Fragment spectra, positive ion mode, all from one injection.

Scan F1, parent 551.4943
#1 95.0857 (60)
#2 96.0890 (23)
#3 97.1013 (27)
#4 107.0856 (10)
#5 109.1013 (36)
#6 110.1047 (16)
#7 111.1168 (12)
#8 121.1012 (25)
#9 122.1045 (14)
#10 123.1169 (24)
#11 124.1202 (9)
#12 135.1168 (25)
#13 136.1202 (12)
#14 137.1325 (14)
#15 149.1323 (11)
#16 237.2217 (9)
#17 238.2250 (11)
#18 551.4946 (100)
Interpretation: Low-mass fragments fit 149.1323 C11H17+, 137.1325 C10H17+, 135.1168 C10H15+, 123.1169 C9H15+, 121.1012 C9H13+, 111.1168 C8H15+, 109.1013 C8H13+, 107.0856 C8H11+, 97.1013 C7H13+, 95.0857 C7H11+. Candidate ion formulas, none certain: C37H63N2O+ (score 0.10, explains 65%). RT 38.1 min.

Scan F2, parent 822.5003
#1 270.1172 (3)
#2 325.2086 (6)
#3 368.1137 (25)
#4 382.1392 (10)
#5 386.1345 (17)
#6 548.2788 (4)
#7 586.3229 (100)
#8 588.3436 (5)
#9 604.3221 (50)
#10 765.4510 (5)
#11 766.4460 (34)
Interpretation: Ion C48H69N3NaO7+, likely [M+Na]+ of C48H69N3O7; structure open. A better scan would help confirm this. (p = 0.83). RT 38.2 min.
Fragment ions: 325.2086 = C15H30N2NaO4+; 368.1137 = C20H18NO6+; 586.3229 = C33H45N3NaO5+; 604.3221 = C34H47NNaO7+
Candidates for C48H69N3O7 [M+Na]+, with the chance of each: CC(C)(C)c1cc(Cn2c(=O)n(Cc3cc(C(C)(C)C)c(O)c(C(C)(C)C)c3)c(=O)n(Cc3cc(C(C)(C)C)c(O)c(C(C)(C)CO)c3)c2=O)cc(C(C)(C)C)c1O (in silico) 0.05; CC(C)(C)c1cc(Cn2c(=O)n(Cc3cc(C(C)(C)C)c(O)c(C(C)(C)C)c3)c(=O)n(C(O)c3cc(C(C)(C)C)c(O)c(C(C)(C)C)c3)c2=O)cc(C(C)(C)C)c1O (in silico) 0.03; CC(C)(C)c1cc(Cn2c(=O)n(Cc3cc(C(C)(C)C)c(O)c(C(C)(C)C)c3)c(=O)n(Cc3cc(C(C)(C)C)c(O)c(C(C)(C)C)c3O)c2=O)cc(C(C)(C)C)c1O (in silico) 0.03; something else 0.89

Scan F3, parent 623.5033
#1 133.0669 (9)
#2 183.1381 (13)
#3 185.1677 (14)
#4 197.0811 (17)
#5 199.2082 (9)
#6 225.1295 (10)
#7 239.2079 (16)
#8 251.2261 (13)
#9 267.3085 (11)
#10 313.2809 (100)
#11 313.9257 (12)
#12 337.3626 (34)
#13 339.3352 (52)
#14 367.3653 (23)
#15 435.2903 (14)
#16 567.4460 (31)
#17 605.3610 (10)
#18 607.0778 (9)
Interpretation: Composition C41H67O4+; not identified further. A better scan would help confirm this. RT 38.2 min.

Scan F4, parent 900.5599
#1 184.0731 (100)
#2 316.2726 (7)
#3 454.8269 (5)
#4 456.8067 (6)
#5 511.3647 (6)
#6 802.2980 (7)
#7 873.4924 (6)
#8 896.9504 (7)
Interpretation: Tentative composition C47H83NO13P+. (p = 0.68). RT 38.3 min.
Fragment ions: 184.0731 = C5H15NO4P+; 511.3647 = C29H51O7+

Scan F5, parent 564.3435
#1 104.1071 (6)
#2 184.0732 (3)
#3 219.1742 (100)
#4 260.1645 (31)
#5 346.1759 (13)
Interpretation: Low-mass fragments fit 104.1071 C5H14NO+. Candidate ion formulas, none certain: C31H51NO6P+ (score 0.41, explains 100%). RT 38.4 min.

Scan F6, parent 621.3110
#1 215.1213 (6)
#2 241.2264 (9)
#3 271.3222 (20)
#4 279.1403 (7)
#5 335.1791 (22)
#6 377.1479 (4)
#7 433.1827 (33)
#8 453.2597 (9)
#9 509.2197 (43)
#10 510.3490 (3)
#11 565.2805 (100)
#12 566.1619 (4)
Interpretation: Composition C33H51O7P2+; not identified further. A better scan would help confirm this. RT 38.4 min.

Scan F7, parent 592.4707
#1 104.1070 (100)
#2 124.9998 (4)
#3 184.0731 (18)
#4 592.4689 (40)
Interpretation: Ion C32H67NO6P+, likely [M+H]+ of C32H66NO6P; structure open. Class: Glycerophospholipids. (p = 0.98). RT 38.4 min.
Fragment ions: 104.1070 = C5H14NO+; 184.0731 = C5H15NO4P+; 592.4689 = precursor

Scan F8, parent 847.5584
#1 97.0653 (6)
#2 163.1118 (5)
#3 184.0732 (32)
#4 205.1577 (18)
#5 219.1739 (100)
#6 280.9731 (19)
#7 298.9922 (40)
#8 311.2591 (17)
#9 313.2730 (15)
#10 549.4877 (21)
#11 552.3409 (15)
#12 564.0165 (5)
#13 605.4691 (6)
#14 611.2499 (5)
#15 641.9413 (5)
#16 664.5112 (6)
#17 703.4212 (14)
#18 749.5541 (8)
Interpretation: Low-mass fragments fit 163.1118 C11H15O+, 97.0653 C6H9O+. RT 38.4 min.

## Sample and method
Source: Homo sapiens
MS platform: LTQ Orbitrap Velos
Material: cultured lung cells, lipid extract
Extract: MPLEx chloroform/methanol, organic phase (lipids)
Strain: Calu-3
Time: 36 h
Treatment: mock infection
Method: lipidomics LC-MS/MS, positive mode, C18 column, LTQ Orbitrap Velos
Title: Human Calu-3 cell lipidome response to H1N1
